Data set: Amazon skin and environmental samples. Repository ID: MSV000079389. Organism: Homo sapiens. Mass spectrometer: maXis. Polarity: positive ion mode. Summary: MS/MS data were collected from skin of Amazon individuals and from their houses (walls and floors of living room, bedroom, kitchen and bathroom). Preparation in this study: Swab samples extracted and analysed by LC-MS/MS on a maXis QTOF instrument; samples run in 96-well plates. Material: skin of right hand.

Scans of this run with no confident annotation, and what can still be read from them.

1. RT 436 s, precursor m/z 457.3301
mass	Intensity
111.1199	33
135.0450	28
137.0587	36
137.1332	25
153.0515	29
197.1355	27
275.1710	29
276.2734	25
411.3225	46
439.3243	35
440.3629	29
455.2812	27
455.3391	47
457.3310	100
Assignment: Losses from the precursor: CH2O2 to 411.3225. Tentative composition C29H45O4+. A better scan would help confirm this.

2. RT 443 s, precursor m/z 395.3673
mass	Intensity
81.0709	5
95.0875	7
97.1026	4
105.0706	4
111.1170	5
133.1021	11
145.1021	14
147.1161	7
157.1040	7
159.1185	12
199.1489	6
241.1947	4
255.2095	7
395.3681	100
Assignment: C29H47+; most likely C29H50O2 as [M+H-2H2O]+. No structure assigned.

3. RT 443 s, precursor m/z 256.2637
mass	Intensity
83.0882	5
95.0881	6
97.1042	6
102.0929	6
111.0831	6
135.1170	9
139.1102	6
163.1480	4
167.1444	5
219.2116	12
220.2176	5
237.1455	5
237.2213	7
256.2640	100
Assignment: Tentative composition C16H34NO+.

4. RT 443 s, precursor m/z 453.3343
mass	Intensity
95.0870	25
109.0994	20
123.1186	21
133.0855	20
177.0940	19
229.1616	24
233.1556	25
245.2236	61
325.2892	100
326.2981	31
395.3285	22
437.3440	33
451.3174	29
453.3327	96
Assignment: Not annotated.

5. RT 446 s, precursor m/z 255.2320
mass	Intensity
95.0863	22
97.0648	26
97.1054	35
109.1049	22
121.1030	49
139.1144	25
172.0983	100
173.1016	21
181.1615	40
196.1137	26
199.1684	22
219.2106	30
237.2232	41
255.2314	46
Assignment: Losses from the precursor: 2 H2O to 219.2106, C4H8 to 199.1684. Composition C16H31O2+; not identified further. Much of the strong signal is not assigned to this ion.

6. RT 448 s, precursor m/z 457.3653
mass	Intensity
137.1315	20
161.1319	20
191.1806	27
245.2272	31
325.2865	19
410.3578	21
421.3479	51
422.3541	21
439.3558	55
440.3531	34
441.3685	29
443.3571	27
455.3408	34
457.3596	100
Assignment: Losses from the precursor: H2O to 439.3558. Small ions: 161.1319 C12H17+.

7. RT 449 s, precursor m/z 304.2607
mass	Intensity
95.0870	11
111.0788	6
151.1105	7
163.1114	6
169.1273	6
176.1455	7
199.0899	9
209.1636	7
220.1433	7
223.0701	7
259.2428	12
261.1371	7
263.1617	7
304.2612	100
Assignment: Composition C18H35NNaO+; not identified further. Another ion of the same compound would help confirm this.

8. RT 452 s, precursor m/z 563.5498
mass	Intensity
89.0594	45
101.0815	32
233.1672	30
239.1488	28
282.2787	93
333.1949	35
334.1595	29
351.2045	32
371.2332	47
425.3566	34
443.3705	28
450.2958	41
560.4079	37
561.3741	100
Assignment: Tentative composition C36H71N2O2+. A better scan would help confirm this. Much of the strong signal is not assigned to this ion.

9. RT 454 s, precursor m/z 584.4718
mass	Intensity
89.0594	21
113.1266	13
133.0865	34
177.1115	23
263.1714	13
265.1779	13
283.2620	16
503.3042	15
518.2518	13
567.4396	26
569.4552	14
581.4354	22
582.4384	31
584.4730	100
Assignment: Tentative composition C30H66NO9+. A better scan would help confirm this.

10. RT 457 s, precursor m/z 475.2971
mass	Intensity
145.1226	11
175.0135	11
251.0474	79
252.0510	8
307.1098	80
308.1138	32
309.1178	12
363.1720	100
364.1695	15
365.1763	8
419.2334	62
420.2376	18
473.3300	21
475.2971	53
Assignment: Losses from the precursor: C4H8 to 419.2334. C28H44O4P+; most likely C28H43O4P as [M+H]+. No structure assigned. Likely class: Organic phosphoric acids and derivatives.
Ranked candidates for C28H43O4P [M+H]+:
- 30% bis(2,4-ditert-butylphenyl) hydrogen phosphate, CC(C)(C)c1ccc(OP(=O)(O)Oc2ccc(C(C)(C)C)cc2C(C)(C)C)c(C(C)(C)C)c1
- 7% bis(2,6-ditert-butylphenyl) hydrogen phosphate, CC(C)(C)c1cccc(C(C)(C)C)c1OP(=O)(O)Oc1c(C(C)(C)C)cccc1C(C)(C)C
- 4% CC(C)(C)CC(C)(C)c1ccc(OP(=O)(O)Oc2ccc(C(C)(C)CC(C)(C)C)cc2)cc1
- 3% bis(3,5-ditert-butylphenyl) hydrogen phosphate, CC(C)(C)c1cc(OP(=O)(O)Oc2cc(C(C)(C)C)cc(C(C)(C)C)c2)cc(C(C)(C)C)c1
- 56% none of these

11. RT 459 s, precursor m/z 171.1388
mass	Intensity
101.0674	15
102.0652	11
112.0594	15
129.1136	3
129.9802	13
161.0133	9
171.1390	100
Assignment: Tentative composition C10H19O2+. A better scan would help confirm this.

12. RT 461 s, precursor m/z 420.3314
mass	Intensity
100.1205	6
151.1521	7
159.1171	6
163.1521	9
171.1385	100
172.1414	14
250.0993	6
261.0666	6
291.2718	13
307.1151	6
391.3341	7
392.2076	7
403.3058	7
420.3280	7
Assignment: Likely Triethylene glycol bis(2-ethylhexanoate), CCCCC(CC)C(=O)OCCOCCOCCOC(=O)C(CC)CCCC or a close isomer (C22H42O6, [M+NH4]+).
Ranked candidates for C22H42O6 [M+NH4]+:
- 43% Triethylene glycol bis(2-ethylhexanoate), CCCCC(CC)C(=O)OCCOCCOCCOC(=O)C(CC)CCCC
- 4% 2-[2-(2-octanoyloxyethoxy)ethoxy]ethyl octanoate, CCCCCCCC(=O)OCCOCCOCCOC(=O)CCCCCCC
- 53% none of these

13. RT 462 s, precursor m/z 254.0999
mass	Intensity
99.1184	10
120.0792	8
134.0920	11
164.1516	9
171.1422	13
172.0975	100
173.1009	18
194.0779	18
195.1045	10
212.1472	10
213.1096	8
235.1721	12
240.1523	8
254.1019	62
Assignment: Losses from the precursor: C2H4O2 to 194.0779. Small ions: 172.0975 C8H14NO3+.

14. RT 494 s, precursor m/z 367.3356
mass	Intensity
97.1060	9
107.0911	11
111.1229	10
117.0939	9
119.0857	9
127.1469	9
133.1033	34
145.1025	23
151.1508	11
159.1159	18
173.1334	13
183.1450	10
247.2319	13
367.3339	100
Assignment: Tentative composition C27H43+.

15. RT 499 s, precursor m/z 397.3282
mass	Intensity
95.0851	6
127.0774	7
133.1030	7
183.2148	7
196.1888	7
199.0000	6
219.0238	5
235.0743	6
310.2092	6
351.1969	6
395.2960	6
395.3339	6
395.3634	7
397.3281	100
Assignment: Tentative composition C22H46NaO4+. Another ion of the same compound would help confirm this.
